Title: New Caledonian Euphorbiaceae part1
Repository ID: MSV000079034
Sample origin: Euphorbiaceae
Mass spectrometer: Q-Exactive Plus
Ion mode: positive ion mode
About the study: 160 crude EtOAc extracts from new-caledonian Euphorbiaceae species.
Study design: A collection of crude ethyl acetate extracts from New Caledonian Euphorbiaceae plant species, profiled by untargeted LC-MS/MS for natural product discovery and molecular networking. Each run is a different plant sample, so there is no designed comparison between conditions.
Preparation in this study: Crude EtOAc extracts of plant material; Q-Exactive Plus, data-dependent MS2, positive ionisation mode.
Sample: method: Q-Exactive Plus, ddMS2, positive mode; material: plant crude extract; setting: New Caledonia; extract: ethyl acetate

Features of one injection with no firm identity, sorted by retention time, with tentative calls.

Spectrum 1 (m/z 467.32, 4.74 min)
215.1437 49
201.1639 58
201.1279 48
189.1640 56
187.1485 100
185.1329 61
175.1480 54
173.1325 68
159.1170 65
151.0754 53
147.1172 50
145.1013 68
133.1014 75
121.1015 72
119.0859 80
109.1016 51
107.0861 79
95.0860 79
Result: Low-mass fragments fit 173.1325 C13H17+, 119.0859 C9H11+, 109.1016 C8H13+, 107.0861 C8H11+, 95.0860 C7H11+. No formula scored well. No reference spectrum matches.

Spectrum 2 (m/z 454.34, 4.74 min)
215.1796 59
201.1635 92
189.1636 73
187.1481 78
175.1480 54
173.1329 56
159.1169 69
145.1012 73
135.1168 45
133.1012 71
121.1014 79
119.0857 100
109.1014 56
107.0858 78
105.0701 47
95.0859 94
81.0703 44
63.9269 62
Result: Likely formula C30H46O4 ([M+H-H2O]+, ion C30H45O3+). What was isolated is the M+1 isotope of that ion.

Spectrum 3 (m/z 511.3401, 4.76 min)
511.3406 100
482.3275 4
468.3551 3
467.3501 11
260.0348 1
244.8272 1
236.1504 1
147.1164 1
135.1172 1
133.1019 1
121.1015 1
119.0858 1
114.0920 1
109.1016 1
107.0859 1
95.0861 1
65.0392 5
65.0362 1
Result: Low-mass fragments fit 119.0858 C9H11+, 114.0920 C6H12NO+, 109.1016 C8H13+, 107.0859 C8H11+, 95.0861 C7H11+, 65.0392 C5H5+. No formula scored well. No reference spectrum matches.

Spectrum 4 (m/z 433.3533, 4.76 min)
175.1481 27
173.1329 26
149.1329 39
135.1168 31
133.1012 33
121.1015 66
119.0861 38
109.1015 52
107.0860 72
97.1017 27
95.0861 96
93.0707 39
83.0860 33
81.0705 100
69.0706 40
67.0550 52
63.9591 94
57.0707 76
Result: Low-mass fragments fit 173.1329 C13H17+, 149.1329 C11H17+, 119.0861 C9H11+, 109.1015 C8H13+, 107.0860 C8H11+, 97.1017 C7H13+, 95.0861 C7H11+, 93.0707 C7H9+, 83.0860 C6H11+, 81.0705 C6H9+, 69.0706 C5H9+, 67.0550 C5H7+, 57.0707 C4H9+. No formula scored well. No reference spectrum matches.

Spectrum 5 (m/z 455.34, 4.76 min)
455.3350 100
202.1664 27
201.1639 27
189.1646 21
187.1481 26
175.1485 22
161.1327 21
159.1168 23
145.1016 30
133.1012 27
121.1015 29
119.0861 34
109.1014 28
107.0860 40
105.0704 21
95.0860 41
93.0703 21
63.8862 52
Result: Low-mass fragments fit 119.0861 C9H11+, 109.1014 C8H13+, 107.0860 C8H11+, 105.0704 C8H9+, 95.0860 C7H11+, 93.0703 C7H9+. No formula scored well. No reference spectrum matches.

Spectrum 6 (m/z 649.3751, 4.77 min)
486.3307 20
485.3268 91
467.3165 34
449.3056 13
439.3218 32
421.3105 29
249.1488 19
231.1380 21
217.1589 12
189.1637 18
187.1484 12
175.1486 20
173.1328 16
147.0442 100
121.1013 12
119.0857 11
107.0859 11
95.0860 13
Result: Low-mass fragments fit 173.1328 C13H17+, 119.0857 C9H11+, 107.0859 C8H11+, 95.0860 C7H11+. No formula scored well. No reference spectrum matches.

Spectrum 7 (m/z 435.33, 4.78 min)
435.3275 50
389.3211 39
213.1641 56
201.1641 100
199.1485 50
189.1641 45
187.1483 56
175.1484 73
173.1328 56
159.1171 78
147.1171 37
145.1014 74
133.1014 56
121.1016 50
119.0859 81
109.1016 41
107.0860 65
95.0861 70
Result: Low-mass fragments fit 173.1328 C13H17+, 119.0859 C9H11+, 109.1016 C8H13+, 107.0860 C8H11+, 95.0861 C7H11+. No formula scored well. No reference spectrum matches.

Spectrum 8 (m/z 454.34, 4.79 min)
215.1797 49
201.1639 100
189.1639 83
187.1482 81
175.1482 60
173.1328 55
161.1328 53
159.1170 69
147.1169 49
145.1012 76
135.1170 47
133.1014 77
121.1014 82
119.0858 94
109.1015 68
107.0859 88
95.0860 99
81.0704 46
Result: Likely formula C30H46O4 ([M+H-H2O]+, ion C30H45O3+). What was isolated is the M+1 isotope of that ion.
